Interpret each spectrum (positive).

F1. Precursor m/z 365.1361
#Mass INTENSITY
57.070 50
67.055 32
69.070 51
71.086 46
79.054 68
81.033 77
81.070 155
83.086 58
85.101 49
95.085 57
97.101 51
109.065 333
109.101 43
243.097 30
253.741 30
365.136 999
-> Candidate ion formulas, none certain: C15H26O8P+ 0.57; C20H22NaO5+ 0.29. The first would be C15H25O8P as [M+H]+. Under C15H26O8P+: assigned ions: 109.101 C8H13+, 109.065 C7H9O+, 97.101 C7H13+, 95.085 C7H11+, 85.101 C6H13+, 83.086 C6H11+, 81.070 C6H9+, 81.033 C5H5O+, 79.054 C6H7+, 71.086 C5H11+, 69.070 C5H9+, 67.055 C5H7+, 57.070 C4H9+. RT 489 s.

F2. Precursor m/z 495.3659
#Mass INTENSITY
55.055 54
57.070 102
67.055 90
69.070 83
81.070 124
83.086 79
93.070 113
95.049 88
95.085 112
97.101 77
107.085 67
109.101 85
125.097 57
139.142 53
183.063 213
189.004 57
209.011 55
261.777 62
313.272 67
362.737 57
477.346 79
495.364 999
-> Fragments with one fitting formula: 109.101 C8H13+, 107.085 C8H11+, 97.101 C7H13+, 95.085 C7H11+, 95.049 C6H7O+, 93.070 C7H9+, 83.086 C6H11+, 81.070 C6H9+, 69.070 C5H9+, 67.055 C5H7+, 57.070 C4H9+. RT 488 s.

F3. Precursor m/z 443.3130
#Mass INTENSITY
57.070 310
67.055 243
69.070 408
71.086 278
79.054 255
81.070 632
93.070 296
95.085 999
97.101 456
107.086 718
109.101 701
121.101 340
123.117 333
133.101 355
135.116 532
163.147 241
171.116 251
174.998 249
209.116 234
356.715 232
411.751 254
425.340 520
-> Best ion formula, uncertain: C26H44NaO4+. Confidence 0.86. RT 490 s.
Chance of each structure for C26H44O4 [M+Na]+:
  Obeticholic acid, CCC1C(O)C2C3CCC(C(C)CCC(=O)O)C3(C)CCC2C2(C)CCC(O)CC12 7%
  Surinone C, CCCCCC=CCCCCCCCCCCCCC(=O)C1=C(O)CCC(O)C1=O 3%
  something else 90%
Peaks:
  m/z 171.116 C13H15+
  m/z 135.116 C10H15+
  m/z 133.101 C10H13+
  m/z 123.117 C9H15+
  m/z 121.101 C9H13+
  m/z 109.101 C8H13+
  m/z 107.086 C8H11+
  m/z 97.101 C7H13+
  m/z 95.085 C7H11+
  m/z 93.070 C7H9+
  m/z 81.070 C6H9+
  m/z 79.054 C6H7+
  m/z 71.086 C5H11+
  m/z 69.070 C5H9+
  m/z 67.055 C5H7+
  m/z 57.070 C4H9+

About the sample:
Source given for the study: environmental samples
Instrument: Q Exactive
Method: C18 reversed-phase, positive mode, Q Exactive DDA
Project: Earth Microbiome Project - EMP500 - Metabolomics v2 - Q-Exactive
